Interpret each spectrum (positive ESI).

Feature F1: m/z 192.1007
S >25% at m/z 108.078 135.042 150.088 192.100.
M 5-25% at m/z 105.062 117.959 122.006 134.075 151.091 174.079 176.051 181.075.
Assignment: Composition C11H14NO2+; not identified further. This scan alone may not settle the call. Much of the strong signal is not assigned to this ion. Observed at 2.4 min.

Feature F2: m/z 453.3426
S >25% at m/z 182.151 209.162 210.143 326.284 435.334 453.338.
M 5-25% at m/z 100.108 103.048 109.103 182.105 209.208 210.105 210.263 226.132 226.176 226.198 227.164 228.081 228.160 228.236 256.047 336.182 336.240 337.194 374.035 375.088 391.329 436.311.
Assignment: Losses from the precursor: H2O to 435.334. Tentative formulas, best first: C24H45N4O4+ (63% of fragment height). Observed at 3.2 min.

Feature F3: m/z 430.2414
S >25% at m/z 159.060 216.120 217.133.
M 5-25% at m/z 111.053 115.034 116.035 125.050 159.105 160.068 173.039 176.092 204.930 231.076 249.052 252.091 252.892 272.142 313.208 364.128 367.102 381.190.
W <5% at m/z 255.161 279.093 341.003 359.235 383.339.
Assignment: Composition C21H36NO8+; not identified further. This scan alone may not settle the call. Much of the strong signal is not assigned to this ion. Observed at 3.3 min.

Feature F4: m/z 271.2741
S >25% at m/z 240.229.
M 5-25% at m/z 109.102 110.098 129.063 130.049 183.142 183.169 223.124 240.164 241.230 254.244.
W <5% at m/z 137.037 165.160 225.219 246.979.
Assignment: Ion formula probably C16H35N2O+. This scan alone may not settle the call. Much of the strong signal is not assigned to this ion. Observed at 4.9 min.

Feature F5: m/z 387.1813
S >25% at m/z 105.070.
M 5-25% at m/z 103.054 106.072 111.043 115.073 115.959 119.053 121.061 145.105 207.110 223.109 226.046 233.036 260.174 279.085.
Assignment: Tentatively Cc1ccc(C2OC3COC(c4ccc(C)cc4)OC3C(C(O)CO)O2)cc1 (C22H26O6, [M+H]+). This scan alone may not settle the call. Observed at 5.0 min.
Peak assignments: 103.054 C8H7+; 105.070 C8H9+; 111.043 C6H7O2+; 279.085 C14H15O6+
Chance of each structure for C22H26O6 [M+H]+: Cc1ccc(C2OC3COC(c4ccc(C)cc4)OC3C(C(O)CO)O2)cc1 59%; Cc1ccccc1C1OC2COC(c3ccccc3C)OC2C(C(O)CO)O1 3%; other 38%

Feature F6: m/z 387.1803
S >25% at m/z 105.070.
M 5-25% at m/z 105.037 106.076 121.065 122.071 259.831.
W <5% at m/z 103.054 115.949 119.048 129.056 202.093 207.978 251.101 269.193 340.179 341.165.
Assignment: Tentatively Cc1ccc(C2OC3COC(c4ccc(C)cc4)OC3C(C(O)CO)O2)cc1 (C22H26O6, [M+H]+). This scan alone may not settle the call. Observed at 5.0 min.
Peak assignments: 103.054 C8H7+; 105.070 C8H9+; 119.048 C8H7O+; 121.065 C8H9O+
Chance of each structure for C22H26O6 [M+H]+: Cc1ccc(C2OC3COC(c4ccc(C)cc4)OC3C(C(O)CO)O2)cc1 60%; Cc1ccccc1C1OC2COC(c3ccccc3C)OC2C(C(O)CO)O1 3%; other 37%

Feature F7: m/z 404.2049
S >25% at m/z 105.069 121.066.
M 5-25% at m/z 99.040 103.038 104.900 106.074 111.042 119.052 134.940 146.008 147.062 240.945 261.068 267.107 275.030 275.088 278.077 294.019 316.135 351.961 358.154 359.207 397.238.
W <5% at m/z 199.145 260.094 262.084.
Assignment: Ion formula probably C22H30NO6+. This scan alone may not settle the call. Observed at 5.0 min.

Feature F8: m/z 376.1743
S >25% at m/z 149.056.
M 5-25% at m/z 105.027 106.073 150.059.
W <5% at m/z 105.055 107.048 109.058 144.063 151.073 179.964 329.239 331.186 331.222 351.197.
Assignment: Ion formula probably C20H26NO6+. Much of the strong signal is not assigned to this ion. Observed at 5.7 min.

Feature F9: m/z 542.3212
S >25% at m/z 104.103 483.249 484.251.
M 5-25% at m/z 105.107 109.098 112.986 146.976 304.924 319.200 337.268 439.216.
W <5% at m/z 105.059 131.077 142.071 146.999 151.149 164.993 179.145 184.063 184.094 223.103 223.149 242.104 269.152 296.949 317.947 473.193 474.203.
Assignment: Ion C26H50NNaO7P+, likely [M+Na]+ of C26H50NO7P; structure open. Likely class: Glycerophospholipids. Observed at 5.9 min.
Peak assignments: 151.149 C11H19+; 184.094 C7H15NNaO3+; 223.149 C17H19+; 337.268 C19H38NaO3+; 483.249 C23H41NaO7P+ (loss of C3H9N)

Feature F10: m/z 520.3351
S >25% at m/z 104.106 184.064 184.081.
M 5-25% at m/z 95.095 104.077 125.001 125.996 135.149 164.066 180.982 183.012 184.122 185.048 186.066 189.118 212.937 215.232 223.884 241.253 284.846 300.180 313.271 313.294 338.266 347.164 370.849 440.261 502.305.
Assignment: Ion C26H51NO7P+, likely [M+H]+ of C26H50NO7P; structure open. This scan alone may not settle the call. Observed at 6.0 min.
Peak assignments: 104.106 C5H14NO+; 241.253 C16H33O+; 313.271 C19H37O3+; 338.266 C20H36NO3+; 347.164 C16H28O6P+

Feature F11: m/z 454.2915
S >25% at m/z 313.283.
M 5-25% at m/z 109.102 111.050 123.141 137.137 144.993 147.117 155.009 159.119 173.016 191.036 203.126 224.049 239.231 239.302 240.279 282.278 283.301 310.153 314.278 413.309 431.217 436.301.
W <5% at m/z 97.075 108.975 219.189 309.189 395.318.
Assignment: Ion formula probably C21H45NO7P+. This scan alone may not settle the call. Observed at 6.0 min.

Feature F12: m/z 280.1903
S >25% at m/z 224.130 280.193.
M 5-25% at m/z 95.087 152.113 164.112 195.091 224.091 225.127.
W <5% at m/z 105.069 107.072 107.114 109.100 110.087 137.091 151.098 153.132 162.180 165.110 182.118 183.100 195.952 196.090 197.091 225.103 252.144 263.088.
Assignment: Composition C16H26NO3+; not identified further. This scan alone may not settle the call. Observed at 6.0 min.

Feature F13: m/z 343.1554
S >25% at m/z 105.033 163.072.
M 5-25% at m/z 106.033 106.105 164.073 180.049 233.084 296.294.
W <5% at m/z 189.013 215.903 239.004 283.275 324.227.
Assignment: Likely Di(propylene glycol) dibenzoate, CC(COCC(C)OC(=O)c1ccccc1)OC(=O)c1ccccc1 (C20H22O5, [M+H]+). This scan alone may not settle the call. Observed at 6.3 min.
Peak assignments: 105.033 C7H5O+ benzoyl
Chance of each structure for C20H22O5 [M+H]+: Di(propylene glycol) dibenzoate, CC(COCC(C)OC(=O)c1ccccc1)OC(=O)c1ccccc1 72%; 2-(2-benzoyloxypropoxy)propyl benzoate, CC(COC(=O)c1ccccc1)OCC(C)OC(=O)c1ccccc1 8%; 3-(2-benzoyloxypropoxy)propyl benzoate, CC(COCCCOC(=O)c1ccccc1)OC(=O)c1ccccc1 5%; 3-(3-benzoyloxypropoxy)propyl benzoate, O=C(OCCCOCCCOC(=O)c1ccccc1)c1ccccc1 3%; other 12%

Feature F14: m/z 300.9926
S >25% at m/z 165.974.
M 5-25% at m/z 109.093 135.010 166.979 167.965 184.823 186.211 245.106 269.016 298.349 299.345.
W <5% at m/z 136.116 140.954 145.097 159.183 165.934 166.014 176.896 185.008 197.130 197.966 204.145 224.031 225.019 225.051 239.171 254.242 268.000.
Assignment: Tentative formulas, best first: C10H9N2O5S2+ (42% of fragment height). Observed at 6.4 min.

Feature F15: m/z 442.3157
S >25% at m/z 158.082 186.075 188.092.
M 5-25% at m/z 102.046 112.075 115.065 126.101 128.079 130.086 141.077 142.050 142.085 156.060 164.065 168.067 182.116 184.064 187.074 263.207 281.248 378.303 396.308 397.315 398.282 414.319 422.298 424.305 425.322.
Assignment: Ion formula probably C24H44NO6+. Observed at 6.4 min.
Peak assignments: 112.075 C6H10NO+; 130.086 C6H12NO2+; 142.050 C6H8NO3+; 142.085 C7H12NO2+; 158.082 C7H12NO3+; 182.116 C10H16NO2+; 186.075 C8H12NO4+; 187.074 C12H11O2+; 188.092 C8H14NO4+; 281.248 C18H33O2+; 396.308 C23H42NO4+ (loss of CH2O2); 414.319 C23H44NO5+ (loss of CO); 424.305 C24H42NO5+ (loss of H2O)

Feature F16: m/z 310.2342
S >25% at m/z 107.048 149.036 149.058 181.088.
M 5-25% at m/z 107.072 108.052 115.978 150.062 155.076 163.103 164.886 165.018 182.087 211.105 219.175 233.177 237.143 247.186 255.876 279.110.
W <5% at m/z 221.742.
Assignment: Ion formula probably C18H32NO3+. This scan alone may not settle the call. Much of the strong signal is not assigned to this ion. Observed at 6.6 min.

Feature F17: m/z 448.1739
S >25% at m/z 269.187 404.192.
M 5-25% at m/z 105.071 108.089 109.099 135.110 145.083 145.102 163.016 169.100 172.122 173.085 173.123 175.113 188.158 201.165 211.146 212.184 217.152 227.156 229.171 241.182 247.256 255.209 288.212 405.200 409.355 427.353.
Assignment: Small ions: 145.102 C11H13+, 105.071 C8H9+. Observed at 6.6 min.

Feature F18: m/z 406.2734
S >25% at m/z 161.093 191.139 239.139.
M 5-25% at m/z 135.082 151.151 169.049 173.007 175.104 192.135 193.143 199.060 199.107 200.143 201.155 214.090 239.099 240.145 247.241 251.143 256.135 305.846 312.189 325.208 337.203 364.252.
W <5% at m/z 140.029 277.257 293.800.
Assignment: Composition C27H36NO2+; not identified further. This scan alone may not settle the call. Much of the strong signal is not assigned to this ion. Observed at 6.8 min.

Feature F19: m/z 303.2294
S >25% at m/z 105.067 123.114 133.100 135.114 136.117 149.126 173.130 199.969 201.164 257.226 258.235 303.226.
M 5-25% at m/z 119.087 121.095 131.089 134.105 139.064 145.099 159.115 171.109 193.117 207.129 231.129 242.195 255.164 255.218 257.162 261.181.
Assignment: Ion formula probably C20H31O2+. Much of the strong signal is not assigned to this ion. Observed at 6.8 min.

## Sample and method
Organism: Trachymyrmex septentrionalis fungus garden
Mass spectrometer: maXis
Run details: extract: DCM:MeOH 2:1; method: C18 UHPLC, maXis Q-TOF ESI; material: fungus garden
Data set: 20180213 NSF FGA metadata MassIVE
